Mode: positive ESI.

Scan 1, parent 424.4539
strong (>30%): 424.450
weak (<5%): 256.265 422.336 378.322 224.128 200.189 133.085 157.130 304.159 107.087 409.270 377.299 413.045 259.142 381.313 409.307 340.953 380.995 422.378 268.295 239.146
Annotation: Tentative composition C28H58NO+. This scan alone may not settle the call. RT 595 s.

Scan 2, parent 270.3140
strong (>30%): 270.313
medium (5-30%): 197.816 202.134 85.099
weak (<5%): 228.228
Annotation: Ion formula C18H40N+; adduct and structure open. This scan alone may not settle the call. RT 595 s.

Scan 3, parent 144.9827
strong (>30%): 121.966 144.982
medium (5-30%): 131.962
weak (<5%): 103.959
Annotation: Probably not a sample metabolite as such: chromium adduct ion, CrC2H7NO3+. RT 600 s.

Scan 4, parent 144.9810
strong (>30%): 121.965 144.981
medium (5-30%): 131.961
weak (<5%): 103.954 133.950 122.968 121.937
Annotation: Likely inorganic or metal-containing ion. RT 605 s.

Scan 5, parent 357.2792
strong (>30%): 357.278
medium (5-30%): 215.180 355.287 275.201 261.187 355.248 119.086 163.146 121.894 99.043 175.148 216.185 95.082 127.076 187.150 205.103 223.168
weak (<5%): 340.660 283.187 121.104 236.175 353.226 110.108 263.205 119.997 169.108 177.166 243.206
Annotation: Tentative composition C24H37O2+. RT 613 s.

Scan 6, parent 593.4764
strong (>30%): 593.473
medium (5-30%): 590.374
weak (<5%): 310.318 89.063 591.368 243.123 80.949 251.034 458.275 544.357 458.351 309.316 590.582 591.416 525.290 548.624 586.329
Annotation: Tentative composition C36H65O6+. This scan alone may not settle the call. RT 614 s.

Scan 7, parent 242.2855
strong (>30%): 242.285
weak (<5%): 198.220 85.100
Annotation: Tentative composition C16H36N+. This scan alone may not settle the call. RT 619 s.

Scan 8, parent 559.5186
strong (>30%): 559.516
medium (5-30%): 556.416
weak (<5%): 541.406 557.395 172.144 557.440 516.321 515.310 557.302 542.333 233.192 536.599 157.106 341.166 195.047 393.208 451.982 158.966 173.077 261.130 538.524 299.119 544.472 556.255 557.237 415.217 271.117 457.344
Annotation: Tentative composition C34H68N2NaO2+. This ion alone may not settle the call. RT 622 s.

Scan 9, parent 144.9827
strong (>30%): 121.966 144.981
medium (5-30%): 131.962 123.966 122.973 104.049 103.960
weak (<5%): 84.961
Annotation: Likely inorganic or metal-containing ion. RT 623 s.

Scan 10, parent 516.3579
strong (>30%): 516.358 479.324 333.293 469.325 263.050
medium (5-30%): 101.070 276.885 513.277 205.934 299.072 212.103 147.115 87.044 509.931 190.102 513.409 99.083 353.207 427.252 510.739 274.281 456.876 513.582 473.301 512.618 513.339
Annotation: Small ions: 101.070 C4H9N2O+, 87.044 C4H7O2+. Formula: undetermined. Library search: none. RT 626 s.

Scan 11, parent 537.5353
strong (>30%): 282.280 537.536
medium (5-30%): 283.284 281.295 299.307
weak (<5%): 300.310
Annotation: [M+H]+ of C34H68N2O2; a weak lead is N-[2-(hexadecanoylamino)ethyl]hexadecanamide, CCCCCCCCCCCCCCCC(=O)NCCNC(=O)CCCCCCCCCCCCCCC or something close to it. Likely class: Fatty Acyls. RT 626 s.
Ranked candidates for C34H68N2O2 [M+H]+: N-[2-(hexadecanoylamino)ethyl]hexadecanamide, CCCCCCCCCCCCCCCC(=O)NCCNC(=O)CCCCCCCCCCCCCCC, p=68%; something else, p=32%

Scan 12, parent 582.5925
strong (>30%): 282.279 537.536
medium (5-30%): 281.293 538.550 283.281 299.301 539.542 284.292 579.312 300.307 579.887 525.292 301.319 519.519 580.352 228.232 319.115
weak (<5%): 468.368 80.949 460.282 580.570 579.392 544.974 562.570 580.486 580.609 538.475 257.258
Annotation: Neutral losses: C2H7N to 537.536. [M+NH4]+ of C36H72N2O2; a weak lead is N-[2-(hexadecanoylamino)ethyl]octadecanamide, CCCCCCCCCCCCCCCCCC(=O)NCCNC(=O)CCCCCCCCCCCCCCC or something close to it. This scan alone may not settle the call. RT 627 s.
Ranked candidates for C36H72N2O2 [M+NH4]+: N-[2-(hexadecanoylamino)ethyl]octadecanamide, CCCCCCCCCCCCCCCCCC(=O)NCCNC(=O)CCCCCCCCCCCCCCC, p=64%; something else, p=36%

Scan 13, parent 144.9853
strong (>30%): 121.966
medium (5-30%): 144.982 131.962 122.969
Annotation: Tentative composition C5H2N2NaS+. Much of the strong signal is not assigned to this ion. RT 630 s.

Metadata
Organism or sample type: Homo sapiens
Instrument: maXis impact HD
This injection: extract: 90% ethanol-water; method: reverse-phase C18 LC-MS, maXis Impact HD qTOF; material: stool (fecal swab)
Data set: American Gut Phase 1 - Metabolomics
